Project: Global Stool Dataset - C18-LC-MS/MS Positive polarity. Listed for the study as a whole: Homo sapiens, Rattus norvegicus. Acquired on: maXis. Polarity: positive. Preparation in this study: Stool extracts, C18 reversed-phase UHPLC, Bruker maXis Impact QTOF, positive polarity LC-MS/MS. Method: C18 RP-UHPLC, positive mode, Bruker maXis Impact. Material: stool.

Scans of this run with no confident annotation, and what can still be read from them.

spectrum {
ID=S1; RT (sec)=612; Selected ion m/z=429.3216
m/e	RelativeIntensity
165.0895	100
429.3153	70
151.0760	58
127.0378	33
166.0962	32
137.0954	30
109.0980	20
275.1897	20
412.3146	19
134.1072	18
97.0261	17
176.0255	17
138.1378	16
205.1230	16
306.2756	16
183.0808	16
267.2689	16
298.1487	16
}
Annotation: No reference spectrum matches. No formula scored well. Losses from the precursor: C6H10O5 to 267.2689. Small ions: 166.0962 C8H12N3O+.

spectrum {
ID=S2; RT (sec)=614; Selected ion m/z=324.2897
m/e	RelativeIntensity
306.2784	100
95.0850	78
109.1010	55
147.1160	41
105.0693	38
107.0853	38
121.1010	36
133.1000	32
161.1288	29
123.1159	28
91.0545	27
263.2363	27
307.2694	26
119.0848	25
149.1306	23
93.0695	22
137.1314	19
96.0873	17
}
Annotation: Likely formula C20H37NO2 ([M+H]+, ion C20H38NO2+). (p = 0.94).
Peaks:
91.0545 C7H7+
93.0695 C7H9+
95.0850 C7H11+
105.0693 C8H9+
107.0853 C8H11+
109.1010 C8H13+
119.0848 C9H11+
121.1010 C9H13+
123.1159 C9H15+
133.1000 C10H13+
137.1314 C10H17+
147.1160 C11H15+
263.2363 C18H31O+ loss of C2H7NO
306.2784 C20H36NO+ loss of H2O

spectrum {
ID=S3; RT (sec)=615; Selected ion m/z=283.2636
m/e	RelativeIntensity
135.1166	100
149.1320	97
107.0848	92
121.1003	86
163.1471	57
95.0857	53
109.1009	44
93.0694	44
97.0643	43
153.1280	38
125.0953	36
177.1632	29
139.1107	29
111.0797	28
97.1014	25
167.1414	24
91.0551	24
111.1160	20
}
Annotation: Likely formula C18H34O2 ([M+H]+, ion C18H35O2+). Likely class: Fatty Acyls. (p = 0.86).
Peaks:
93.0694 C7H9+
95.0857 C7H11+
97.0643 C6H9O+
97.1014 C7H13+
107.0848 C8H11+
109.1009 C8H13+
111.0797 C7H11O+
111.1160 C8H15+
121.1003 C9H13+
125.0953 C8H13O+
135.1166 C10H15+
139.1107 C9H15O+
149.1320 C11H17+
167.1414 C11H19O+

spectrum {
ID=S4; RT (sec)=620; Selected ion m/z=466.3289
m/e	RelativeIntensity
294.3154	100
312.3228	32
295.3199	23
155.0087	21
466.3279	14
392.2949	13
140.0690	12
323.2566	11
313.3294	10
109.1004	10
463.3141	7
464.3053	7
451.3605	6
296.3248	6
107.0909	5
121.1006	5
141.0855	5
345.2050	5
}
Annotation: The ion is C23H49NO6P+. This scan alone may not settle the call.

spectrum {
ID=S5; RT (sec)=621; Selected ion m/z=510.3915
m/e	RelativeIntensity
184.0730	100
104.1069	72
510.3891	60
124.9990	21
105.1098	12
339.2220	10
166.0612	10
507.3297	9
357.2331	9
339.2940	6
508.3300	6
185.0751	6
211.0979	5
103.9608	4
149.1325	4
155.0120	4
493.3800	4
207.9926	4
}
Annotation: Tentatively the lipid LPC O-18:0 (C26H56NO6P, [M+H]+). (p = 0.56).
Peaks:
104.1069 C5H14NO+
124.9990 C2H6O4P+
149.1325 C11H17+
166.0612 C5H13NO3P+
184.0730 C5H15NO4P+
510.3891 C26H57NO6P+ (precursor)

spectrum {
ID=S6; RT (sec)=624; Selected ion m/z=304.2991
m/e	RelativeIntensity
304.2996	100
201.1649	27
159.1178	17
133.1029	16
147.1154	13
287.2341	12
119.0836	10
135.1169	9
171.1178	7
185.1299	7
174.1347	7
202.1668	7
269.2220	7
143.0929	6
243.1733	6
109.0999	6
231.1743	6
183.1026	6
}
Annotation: Best ion formula, uncertain: C21H38N+.

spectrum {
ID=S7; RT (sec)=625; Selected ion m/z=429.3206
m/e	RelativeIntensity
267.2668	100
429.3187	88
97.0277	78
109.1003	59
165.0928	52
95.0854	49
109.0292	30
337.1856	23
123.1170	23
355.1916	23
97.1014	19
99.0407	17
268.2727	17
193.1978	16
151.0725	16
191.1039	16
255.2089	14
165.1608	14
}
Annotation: Best ion formula, uncertain: C24H45O6+.

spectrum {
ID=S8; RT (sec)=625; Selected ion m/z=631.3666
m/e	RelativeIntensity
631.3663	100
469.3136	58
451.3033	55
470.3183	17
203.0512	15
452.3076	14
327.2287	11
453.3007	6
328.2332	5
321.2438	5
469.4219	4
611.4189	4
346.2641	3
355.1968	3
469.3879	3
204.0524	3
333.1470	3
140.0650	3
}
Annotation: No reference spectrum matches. No formula scored well. Losses from the precursor: C6H10O5 to 469.3136, C6H12O6 to 451.3033.

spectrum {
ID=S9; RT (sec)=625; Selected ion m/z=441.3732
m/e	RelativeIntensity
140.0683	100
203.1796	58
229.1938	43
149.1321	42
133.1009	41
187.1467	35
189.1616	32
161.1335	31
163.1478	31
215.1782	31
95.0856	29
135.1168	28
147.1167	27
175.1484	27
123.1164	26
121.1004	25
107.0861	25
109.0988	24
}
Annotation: The ion is C30H49O2+. (p = 1.00).
Peaks:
95.0856 C7H11+
107.0861 C8H11+
121.1004 C9H13+
123.1164 C9H15+
133.1009 C10H13+
135.1168 C10H15+
147.1167 C11H15+
149.1321 C11H17+
163.1478 C12H19+
175.1484 C13H19+
187.1467 C14H19+
203.1796 C15H23+
215.1782 C16H23+
229.1938 C17H25+

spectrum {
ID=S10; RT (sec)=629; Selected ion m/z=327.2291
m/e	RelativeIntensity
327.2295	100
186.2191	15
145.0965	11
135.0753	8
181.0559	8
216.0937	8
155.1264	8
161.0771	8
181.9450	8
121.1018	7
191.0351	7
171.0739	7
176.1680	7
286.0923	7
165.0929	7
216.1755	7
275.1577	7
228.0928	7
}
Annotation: Best ion formula, uncertain: C20H32NaO2+.

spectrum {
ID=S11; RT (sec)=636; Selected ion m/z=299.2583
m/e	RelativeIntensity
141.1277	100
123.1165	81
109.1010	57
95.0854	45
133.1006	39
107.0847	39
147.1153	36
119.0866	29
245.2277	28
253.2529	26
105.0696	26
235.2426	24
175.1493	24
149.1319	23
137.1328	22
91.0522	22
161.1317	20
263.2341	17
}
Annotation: Best ion formula, uncertain: C18H35O3+. (p = 0.90).
Peaks:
95.0854 C7H11+
105.0696 C8H9+
107.0847 C8H11+
109.1010 C8H13+
123.1165 C9H15+
133.1006 C10H13+
137.1328 C10H17+
141.1277 C9H17O+
147.1153 C11H15+
149.1319 C11H17+
161.1317 C12H17+
235.2426 C17H31+ loss of CH2O2 + H2O
253.2529 C17H33O+ loss of CH2O2

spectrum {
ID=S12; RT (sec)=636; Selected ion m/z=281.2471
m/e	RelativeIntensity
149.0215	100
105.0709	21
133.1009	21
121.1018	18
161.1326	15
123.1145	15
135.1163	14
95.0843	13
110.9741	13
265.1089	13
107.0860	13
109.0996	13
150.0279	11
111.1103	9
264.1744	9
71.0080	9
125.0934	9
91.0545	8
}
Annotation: Best ion formula, uncertain: C18H33O2+. Some main peaks are unassigned, so the spectrum may be mixed.

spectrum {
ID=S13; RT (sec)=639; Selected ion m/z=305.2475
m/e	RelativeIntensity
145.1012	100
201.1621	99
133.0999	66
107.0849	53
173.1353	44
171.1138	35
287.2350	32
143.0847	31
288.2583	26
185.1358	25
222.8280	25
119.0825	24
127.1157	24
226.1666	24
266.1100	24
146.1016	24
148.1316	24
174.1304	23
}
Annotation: The ion is C20H33O2+.

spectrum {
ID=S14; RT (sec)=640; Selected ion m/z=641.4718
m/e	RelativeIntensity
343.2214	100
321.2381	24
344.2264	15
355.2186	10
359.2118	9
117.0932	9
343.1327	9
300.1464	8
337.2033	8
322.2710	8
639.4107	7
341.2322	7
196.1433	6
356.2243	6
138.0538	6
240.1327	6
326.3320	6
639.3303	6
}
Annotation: Best ion formula, uncertain: C38H66NaO6+.
Peaks:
321.2381 C18H34NaO3+
341.2322 C19H33O5+
343.2214 C20H32NaO3+

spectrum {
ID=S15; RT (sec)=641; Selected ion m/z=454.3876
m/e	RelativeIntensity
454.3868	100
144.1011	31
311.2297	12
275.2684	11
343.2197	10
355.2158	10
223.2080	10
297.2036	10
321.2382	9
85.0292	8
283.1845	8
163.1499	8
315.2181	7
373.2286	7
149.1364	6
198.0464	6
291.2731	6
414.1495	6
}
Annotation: Best ion formula, uncertain: C27H52NO4+.

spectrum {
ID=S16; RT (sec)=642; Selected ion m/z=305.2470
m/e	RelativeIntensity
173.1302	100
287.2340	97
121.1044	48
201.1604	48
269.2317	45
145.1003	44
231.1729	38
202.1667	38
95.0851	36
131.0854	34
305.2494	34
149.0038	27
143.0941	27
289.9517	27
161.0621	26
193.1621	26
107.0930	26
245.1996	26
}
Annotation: The ion is C20H33O2+.

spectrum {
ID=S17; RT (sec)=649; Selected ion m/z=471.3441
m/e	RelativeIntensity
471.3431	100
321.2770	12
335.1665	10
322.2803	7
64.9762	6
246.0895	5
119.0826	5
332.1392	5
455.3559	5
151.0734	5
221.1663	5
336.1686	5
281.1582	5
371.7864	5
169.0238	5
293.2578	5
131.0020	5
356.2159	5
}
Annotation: Best ion formula, uncertain: C30H47O4+. This scan alone may not settle the call.

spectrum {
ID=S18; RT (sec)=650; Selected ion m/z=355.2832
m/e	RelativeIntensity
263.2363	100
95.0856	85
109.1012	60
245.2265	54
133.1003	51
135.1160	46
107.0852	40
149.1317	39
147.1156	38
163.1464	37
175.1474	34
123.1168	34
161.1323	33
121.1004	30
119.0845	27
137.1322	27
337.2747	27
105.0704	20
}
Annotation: Likely formula C21H38O4 ([M+H]+, ion C21H39O4+). (p = 0.92).
Peaks:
95.0856 C7H11+
105.0704 C8H9+
107.0852 C8H11+
109.1012 C8H13+
119.0845 C9H11+
121.1004 C9H13+
123.1168 C9H15+
133.1003 C10H13+
135.1160 C10H15+
137.1322 C10H17+
147.1156 C11H15+
149.1317 C11H17+
161.1323 C12H17+
175.1474 C13H19+
245.2265 C18H29+
263.2363 C18H31O+ loss of C3H8O3
337.2747 C21H37O3+ loss of H2O

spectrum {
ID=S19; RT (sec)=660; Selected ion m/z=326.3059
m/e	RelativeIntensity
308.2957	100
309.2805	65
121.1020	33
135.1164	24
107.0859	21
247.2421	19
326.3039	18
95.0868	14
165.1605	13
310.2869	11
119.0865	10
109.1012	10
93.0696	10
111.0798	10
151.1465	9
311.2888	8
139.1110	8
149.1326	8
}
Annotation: Tentatively the lipid NAE 18:1 (C20H39NO2, [M+H]+). (p = 0.52).
Peaks:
93.0696 C7H9+
107.0859 C8H11+
109.1012 C8H13+
111.0798 C7H11O+
135.1164 C10H15+
139.1110 C9H15O+
149.1326 C11H17+
247.2421 C18H31+ loss of C2H9NO2
308.2957 C20H38NO+ loss of H2O
326.3039 C20H40NO2+ (precursor)

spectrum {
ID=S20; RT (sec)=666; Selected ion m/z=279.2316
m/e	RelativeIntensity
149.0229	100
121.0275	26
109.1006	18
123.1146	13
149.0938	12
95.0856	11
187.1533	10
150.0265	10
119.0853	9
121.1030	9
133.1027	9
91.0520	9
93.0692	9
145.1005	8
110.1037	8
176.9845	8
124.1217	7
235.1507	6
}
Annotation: Best ion formula, uncertain: C18H31O2+. Some main peaks are unassigned, so the spectrum may be mixed.

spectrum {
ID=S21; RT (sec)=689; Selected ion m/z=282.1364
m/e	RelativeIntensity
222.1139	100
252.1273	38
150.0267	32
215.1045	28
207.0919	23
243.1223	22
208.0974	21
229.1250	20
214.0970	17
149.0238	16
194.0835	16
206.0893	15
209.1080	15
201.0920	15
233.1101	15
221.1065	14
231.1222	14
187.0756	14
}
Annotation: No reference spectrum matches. No formula scored well. Losses from the precursor: C2H4O2 to 222.1139.

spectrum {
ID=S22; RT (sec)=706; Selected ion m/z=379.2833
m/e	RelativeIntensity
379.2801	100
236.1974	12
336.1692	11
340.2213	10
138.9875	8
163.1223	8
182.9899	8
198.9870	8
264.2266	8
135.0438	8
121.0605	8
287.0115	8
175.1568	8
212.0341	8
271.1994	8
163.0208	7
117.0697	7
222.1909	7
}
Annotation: Best ion formula, uncertain: C23H39O4+. This scan alone may not settle the call.

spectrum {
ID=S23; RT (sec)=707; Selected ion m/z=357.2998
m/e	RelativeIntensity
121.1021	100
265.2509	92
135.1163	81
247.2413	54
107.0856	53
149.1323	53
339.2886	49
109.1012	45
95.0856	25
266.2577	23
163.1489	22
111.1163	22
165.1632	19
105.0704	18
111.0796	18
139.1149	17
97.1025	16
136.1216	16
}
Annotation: The ion is C21H41O4+. Likely class: Glycerolipids. (p = 1.00).
Peaks:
95.0856 C7H11+
105.0704 C8H9+
107.0856 C8H11+
109.1012 C8H13+
111.0796 C7H11O+
111.1163 C8H15+
135.1163 C10H15+
149.1323 C11H17+
165.1632 C12H21+
247.2413 C18H31+
265.2509 C18H33O+ loss of C3H8O3
339.2886 C21H39O3+ loss of H2O

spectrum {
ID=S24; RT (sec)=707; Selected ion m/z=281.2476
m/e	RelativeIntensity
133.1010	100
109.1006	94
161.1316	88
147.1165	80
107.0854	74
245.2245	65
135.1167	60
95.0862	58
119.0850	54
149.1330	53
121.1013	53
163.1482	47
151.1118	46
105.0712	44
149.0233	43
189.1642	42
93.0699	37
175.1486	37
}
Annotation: The ion is C18H33O2+. This scan alone may not settle the call. (p = 0.97).
Peaks:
93.0699 C7H9+
95.0862 C7H11+
107.0854 C8H11+
109.1006 C8H13+
119.0850 C9H11+
121.1013 C9H13+
133.1010 C10H13+
135.1167 C10H15+
147.1165 C11H15+
149.1330 C11H17+
151.1118 C10H15O+
163.1482 C12H19+
245.2245 C18H29+ loss of 2 H2O

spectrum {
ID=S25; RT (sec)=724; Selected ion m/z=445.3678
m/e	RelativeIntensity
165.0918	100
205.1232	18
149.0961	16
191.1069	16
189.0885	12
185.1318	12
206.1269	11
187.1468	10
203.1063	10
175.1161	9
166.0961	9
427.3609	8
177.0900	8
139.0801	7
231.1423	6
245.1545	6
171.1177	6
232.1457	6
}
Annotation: The ion is C29H49O3+. This scan alone may not settle the call.
